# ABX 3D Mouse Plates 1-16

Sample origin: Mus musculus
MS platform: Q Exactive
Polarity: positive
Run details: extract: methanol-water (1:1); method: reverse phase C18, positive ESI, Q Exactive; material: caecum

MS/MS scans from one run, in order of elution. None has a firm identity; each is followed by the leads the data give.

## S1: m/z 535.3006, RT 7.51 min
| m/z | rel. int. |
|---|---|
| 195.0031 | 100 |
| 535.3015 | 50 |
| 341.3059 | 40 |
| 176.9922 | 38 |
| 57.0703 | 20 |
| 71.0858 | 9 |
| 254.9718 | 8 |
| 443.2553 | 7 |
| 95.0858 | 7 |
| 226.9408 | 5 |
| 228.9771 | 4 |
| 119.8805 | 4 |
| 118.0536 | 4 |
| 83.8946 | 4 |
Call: Probably LPG 18:0, C24H49O9P, as [M+Na]+.
Peaks: m/z 535.3015 C24H49NaO9P+ precursor | m/z 341.3059 C21H41O3+ | m/z 195.0031 C3H9NaO6P+ | m/z 176.9922 C3H7NaO5P+ | m/z 95.0858 C7H11+ | m/z 71.0858 C5H11+ | m/z 57.0703 C4H9+

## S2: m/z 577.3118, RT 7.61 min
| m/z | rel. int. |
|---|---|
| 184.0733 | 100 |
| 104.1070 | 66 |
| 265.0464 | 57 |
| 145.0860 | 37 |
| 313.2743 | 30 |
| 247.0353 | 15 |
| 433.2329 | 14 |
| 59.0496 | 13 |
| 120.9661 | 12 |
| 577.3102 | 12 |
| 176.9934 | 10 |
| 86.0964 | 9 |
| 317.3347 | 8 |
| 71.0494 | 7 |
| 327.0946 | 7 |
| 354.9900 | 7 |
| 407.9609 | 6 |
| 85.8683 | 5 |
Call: Ranked ion formulas (unconfirmed): C30H45N2O9+ (score 0.37, explains 77%). Low-mass fragments fit 145.0860 C7H13O3+, 104.1070 C5H14NO+, 86.0964 C5H12N+, 71.0494 C4H7O+, 59.0496 C3H7O+. Commonly read as 104.1070 (choline), though other structures fit.

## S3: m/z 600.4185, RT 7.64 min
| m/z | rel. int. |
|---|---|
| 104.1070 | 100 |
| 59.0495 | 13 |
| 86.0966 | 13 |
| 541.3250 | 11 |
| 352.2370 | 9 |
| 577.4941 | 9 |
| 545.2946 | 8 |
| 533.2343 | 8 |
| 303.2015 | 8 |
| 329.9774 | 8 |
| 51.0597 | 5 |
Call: Low-mass fragments fit 104.1070 C5H14NO+, 86.0966 C5H12N+, 59.0495 C3H7O+. Commonly read as 104.1070 (choline), though other structures fit.

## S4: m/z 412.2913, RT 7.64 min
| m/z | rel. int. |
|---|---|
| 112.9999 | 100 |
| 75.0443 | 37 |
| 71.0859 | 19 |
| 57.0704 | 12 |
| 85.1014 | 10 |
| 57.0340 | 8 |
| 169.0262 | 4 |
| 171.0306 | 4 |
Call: Low-mass fragments fit 85.1014 C6H13+, 75.0443 C3H7O2+, 71.0859 C5H11+, 57.0704 C4H9+, 57.0340 C3H5O+.

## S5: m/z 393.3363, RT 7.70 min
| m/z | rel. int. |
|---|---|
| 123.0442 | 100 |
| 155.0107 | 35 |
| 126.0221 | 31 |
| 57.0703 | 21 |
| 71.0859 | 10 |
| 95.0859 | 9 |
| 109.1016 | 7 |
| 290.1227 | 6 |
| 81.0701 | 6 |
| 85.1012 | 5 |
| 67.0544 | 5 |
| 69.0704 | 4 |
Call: Likely formula C25H44O3 ([M+H]+, ion C25H45O3+).
Chance of each structure for C25H44O3 [M+H]+: Miaolinolide, C=C1OC(=O)C(=CCCCCCCCCCCCCCCCCCCC)C1O (6%) | [3,4-di(nonoxy)phenyl]methanol, CCCCCCCCCOc1ccc(CO)cc1OCCCCCCCCC (4%) | not listed (90%)
Peaks: m/z 123.0442 C7H7O2+ | m/z 109.1016 C8H13+ | m/z 95.0859 C7H11+ | m/z 85.1012 C6H13+ | m/z 81.0701 C6H9+ | m/z 71.0859 C5H11+ | m/z 67.0544 C5H7+ | m/z 57.0703 C4H9+

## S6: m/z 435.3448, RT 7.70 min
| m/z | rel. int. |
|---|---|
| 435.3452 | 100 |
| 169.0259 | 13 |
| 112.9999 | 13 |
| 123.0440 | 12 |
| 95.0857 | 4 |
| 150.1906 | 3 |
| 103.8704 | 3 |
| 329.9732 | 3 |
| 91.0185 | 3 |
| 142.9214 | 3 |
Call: Tentative composition C25H48NaO4+. Another ion of the same compound would help confirm this.
Peaks: m/z 435.3452 C25H48NaO4+ precursor | m/z 123.0440 C7H7O2+ | m/z 95.0857 C7H11+

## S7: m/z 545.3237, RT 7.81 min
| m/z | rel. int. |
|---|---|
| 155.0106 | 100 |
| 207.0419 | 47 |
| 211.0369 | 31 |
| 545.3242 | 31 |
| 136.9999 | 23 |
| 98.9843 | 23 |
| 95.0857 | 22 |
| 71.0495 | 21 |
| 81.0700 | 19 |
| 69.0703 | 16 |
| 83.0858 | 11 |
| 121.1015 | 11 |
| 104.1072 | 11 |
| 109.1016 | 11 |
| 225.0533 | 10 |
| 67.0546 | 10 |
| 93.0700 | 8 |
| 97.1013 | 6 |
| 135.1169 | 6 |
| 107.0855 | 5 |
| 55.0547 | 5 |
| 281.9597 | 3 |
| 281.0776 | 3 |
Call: Low-mass fragments fit 135.1169 C10H15+, 121.1015 C9H13+, 109.1016 C8H13+, 107.0855 C8H11+, 104.1072 C5H14NO+, 97.1013 C7H13+, 95.0857 C7H11+, 93.0700 C7H9+, 83.0858 C6H11+, 81.0700 C6H9+, 71.0495 C4H7O+, 69.0703 C5H9+, 67.0546 C5H7+, 55.0547 C4H7+.

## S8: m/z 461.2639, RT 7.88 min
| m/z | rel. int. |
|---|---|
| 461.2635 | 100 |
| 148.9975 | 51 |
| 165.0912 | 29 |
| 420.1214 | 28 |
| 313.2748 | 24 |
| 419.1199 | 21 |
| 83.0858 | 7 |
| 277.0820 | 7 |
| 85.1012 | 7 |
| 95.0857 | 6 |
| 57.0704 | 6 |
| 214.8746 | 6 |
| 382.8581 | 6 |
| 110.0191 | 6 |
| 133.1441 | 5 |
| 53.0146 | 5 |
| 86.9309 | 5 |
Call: Likely formula C21H43O7P ([M+Na]+, ion C21H43NaO7P+). Class: Glycerophospholipids. A better scan would help confirm this.
Chance of each structure for C21H43O7P [M+Na]+: CCCCCCCCCCCCCCCC(=O)OCC(O)COP(=O)(O)OCC (31%) | CCCCCCCCCCCCCCCC(=O)OCC(O)COP(=O)(OC)OC (18%) | not listed (51%)
Peaks: m/z 461.2635 C21H43NaO7P+ precursor | m/z 313.2748 C19H37O3+ | m/z 277.0820 C9H19NaO6P+ | m/z 165.0912 C10H13O2+ | m/z 148.9975 C2H7NaO4P+ | m/z 95.0857 C7H11+ | m/z 85.1012 C6H13+ | m/z 83.0858 C6H11+ | m/z 57.0704 C4H9+

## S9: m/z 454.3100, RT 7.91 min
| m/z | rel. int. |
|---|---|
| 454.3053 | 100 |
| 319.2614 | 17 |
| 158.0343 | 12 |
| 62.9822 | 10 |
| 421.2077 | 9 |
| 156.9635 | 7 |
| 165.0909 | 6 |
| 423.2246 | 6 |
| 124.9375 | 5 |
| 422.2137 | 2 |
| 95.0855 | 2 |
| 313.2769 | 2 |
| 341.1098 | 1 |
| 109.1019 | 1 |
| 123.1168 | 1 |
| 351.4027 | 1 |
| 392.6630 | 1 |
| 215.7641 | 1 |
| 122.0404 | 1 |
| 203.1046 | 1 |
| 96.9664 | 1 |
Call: Low-mass fragments fit 123.1168 C9H15+, 109.1019 C8H13+, 95.0855 C7H11+.

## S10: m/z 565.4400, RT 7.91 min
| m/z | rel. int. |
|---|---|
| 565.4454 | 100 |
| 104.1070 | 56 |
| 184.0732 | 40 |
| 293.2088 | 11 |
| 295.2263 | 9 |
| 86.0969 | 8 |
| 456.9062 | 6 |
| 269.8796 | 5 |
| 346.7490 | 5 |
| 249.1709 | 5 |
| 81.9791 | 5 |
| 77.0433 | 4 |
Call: Low-mass fragments fit 104.1070 C5H14NO+, 86.0969 C5H12N+. Commonly read as 104.1070 (choline), though other structures fit.

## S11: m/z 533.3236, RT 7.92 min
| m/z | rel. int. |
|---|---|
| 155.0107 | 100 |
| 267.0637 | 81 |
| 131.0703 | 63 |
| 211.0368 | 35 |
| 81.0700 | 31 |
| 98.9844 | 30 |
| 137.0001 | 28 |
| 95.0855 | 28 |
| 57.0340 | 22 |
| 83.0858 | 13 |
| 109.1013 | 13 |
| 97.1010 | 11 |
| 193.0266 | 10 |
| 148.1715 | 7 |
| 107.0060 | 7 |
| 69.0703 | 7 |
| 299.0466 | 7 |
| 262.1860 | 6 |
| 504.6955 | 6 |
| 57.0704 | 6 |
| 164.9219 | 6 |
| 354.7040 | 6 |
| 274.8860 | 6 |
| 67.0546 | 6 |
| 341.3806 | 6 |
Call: Tentative composition C27H50O8P+. Another ion of the same compound would help confirm this.
Peaks: m/z 267.0637 C9H16O7P+ | m/z 211.0368 C6H12O6P+ | m/z 193.0266 C6H10O5P+ | m/z 155.0107 C3H8O5P+ | m/z 137.0001 C3H6O4P+ | m/z 131.0703 C6H11O3+ | m/z 109.1013 C8H13+ | m/z 98.9844 H4O4P+ | m/z 97.1010 C7H13+ | m/z 95.0855 C7H11+ | m/z 83.0858 C6H11+ | m/z 81.0700 C6H9+ | m/z 69.0703 C5H9+ | m/z 67.0546 C5H7+ | m/z 57.0704 C4H9+ | m/z 57.0340 C3H5O+

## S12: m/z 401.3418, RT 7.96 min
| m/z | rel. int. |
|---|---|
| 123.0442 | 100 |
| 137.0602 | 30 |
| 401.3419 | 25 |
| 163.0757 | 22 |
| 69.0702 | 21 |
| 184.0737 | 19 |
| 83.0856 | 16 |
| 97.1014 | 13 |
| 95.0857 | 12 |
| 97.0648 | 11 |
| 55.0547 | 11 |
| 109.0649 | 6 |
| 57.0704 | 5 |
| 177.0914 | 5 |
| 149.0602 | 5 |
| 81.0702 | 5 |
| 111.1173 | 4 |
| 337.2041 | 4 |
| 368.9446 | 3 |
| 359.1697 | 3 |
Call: Tentative composition C27H45O2+. Class: Prenol lipids. A better scan would help confirm this.
Chance of each structure for C27H44O2 [M+H]+: CC(=CCCC1(C)CCc2cc(O)cc(C)c2O1)CCCC(C)CCCC(C)C (28%) | not listed (72%)
Peaks: m/z 401.3419 C27H45O2+ precursor | m/z 177.0914 C11H13O2+ | m/z 163.0757 C10H11O2+ | m/z 149.0602 C9H9O2+ | m/z 137.0602 C8H9O2+ | m/z 123.0442 C7H7O2+ | m/z 111.1173 C8H15+ | m/z 109.0649 C7H9O+ | m/z 97.1014 C7H13+ | m/z 97.0648 C6H9O+ | m/z 95.0857 C7H11+ | m/z 83.0856 C6H11+ | m/z 81.0702 C6H9+ | m/z 69.0702 C5H9+ | m/z 57.0704 C4H9+ | m/z 55.0547 C4H7+

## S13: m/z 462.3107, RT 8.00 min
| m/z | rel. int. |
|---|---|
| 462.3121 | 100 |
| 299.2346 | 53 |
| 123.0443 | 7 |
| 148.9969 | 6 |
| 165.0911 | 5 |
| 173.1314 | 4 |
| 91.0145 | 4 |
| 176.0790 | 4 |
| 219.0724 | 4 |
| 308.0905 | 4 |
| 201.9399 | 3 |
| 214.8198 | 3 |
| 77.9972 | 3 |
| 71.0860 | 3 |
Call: Low-mass fragments fit 123.0443 C7H7O2+, 71.0860 C5H11+.

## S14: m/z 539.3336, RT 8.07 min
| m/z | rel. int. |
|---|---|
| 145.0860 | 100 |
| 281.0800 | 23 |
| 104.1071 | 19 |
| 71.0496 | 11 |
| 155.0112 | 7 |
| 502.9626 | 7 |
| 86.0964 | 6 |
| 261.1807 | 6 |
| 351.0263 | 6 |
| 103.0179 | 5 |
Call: Tentative composition C26H52O9P+.
Peaks: m/z 155.0112 C3H8O5P+ | m/z 145.0860 C7H13O3+ | m/z 71.0496 C4H7O+

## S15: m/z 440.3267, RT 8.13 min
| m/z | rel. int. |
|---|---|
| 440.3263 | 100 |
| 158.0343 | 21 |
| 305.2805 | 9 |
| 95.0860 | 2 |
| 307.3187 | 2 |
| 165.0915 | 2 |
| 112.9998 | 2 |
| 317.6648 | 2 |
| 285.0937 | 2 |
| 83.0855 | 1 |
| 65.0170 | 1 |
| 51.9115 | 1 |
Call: Low-mass fragments fit 165.0915 C10H13O2+, 95.0860 C7H11+, 83.0855 C6H11+.

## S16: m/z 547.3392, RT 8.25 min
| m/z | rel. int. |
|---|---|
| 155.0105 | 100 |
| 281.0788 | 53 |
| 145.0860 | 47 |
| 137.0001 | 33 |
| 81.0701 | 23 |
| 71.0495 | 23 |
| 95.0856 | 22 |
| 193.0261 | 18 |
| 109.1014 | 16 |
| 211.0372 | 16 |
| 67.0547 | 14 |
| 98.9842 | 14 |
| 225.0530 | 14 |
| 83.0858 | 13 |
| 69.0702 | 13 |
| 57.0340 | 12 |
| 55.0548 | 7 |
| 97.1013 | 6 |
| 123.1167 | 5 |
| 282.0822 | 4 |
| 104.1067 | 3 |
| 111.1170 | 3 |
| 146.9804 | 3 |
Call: Tentative composition C28H52O8P+. Class: Glycerophospholipids.
Peaks: m/z 281.0788 C10H18O7P+ | m/z 225.0530 C7H14O6P+ | m/z 211.0372 C6H12O6P+ | m/z 193.0261 C6H10O5P+ | m/z 155.0105 C3H8O5P+ | m/z 145.0860 C7H13O3+ | m/z 137.0001 C3H6O4P+ | m/z 123.1167 C9H15+ | m/z 109.1014 C8H13+ | m/z 98.9842 H4O4P+ | m/z 97.1013 C7H13+ | m/z 95.0856 C7H11+ | m/z 83.0858 C6H11+ | m/z 81.0701 C6H9+ | m/z 71.0495 C4H7O+ | m/z 69.0702 C5H9+ | m/z 67.0547 C5H7+ | m/z 57.0340 C3H5O+ | m/z 55.0548 C4H7+

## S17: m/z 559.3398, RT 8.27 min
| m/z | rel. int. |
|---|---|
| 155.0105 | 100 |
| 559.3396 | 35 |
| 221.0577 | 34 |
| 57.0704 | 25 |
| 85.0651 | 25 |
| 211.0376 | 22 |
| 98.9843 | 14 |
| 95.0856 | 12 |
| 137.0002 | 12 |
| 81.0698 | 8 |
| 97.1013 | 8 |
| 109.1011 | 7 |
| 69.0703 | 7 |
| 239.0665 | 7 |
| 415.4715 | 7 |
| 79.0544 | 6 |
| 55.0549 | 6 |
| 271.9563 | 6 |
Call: Ranked ion formulas (unconfirmed): C29H52O8P+ (score 0.64, explains 88%); C34H48NaO5+ (score 0.08, explains 88%). If right, neutral C29H51O8P, [M+H]+. Under C29H52O8P+: fragment formulas: 221.0577 C8H14O5P+, 211.0376 C6H12O6P+, 155.0105 C3H8O5P+, 137.0002 C3H6O4P+, 109.1011 C8H13+, 98.9843 H4O4P+, 97.1013 C7H13+, 95.0856 C7H11+, 85.0651 C5H9O+, 81.0698 C6H9+, 79.0544 C6H7+, 69.0703 C5H9+, 57.0704 C4H9+, 55.0549 C4H7+.

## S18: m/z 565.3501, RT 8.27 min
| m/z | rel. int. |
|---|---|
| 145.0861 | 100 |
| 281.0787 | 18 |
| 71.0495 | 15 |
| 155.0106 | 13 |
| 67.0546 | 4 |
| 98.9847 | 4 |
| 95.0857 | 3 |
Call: Tentative composition C28H54O9P+.
Peaks: m/z 281.0787 C10H18O7P+ | m/z 155.0106 C3H8O5P+ | m/z 145.0861 C7H13O3+ | m/z 71.0495 C4H7O+

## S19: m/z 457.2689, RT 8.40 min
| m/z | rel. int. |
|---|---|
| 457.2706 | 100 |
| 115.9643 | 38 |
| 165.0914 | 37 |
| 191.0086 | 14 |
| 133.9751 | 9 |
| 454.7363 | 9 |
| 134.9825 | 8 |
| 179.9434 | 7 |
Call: Tentative composition C22H43NaO6P+. A better scan would help confirm this.
Chance of each structure for C22H43O6P [M+Na]+: (4-octadecanoyloxy-3-oxobutyl)phosphonic acid, CCCCCCCCCCCCCCCCCC(=O)OCC(=O)CCP(=O)(O)O (12%) | not listed (88%)
Peaks: m/z 457.2706 C22H43NaO6P+ precursor | m/z 191.0086 C4H9NaO5P+ | m/z 165.0914 C10H13O2+ | m/z 134.9825 CH5NaO4P+
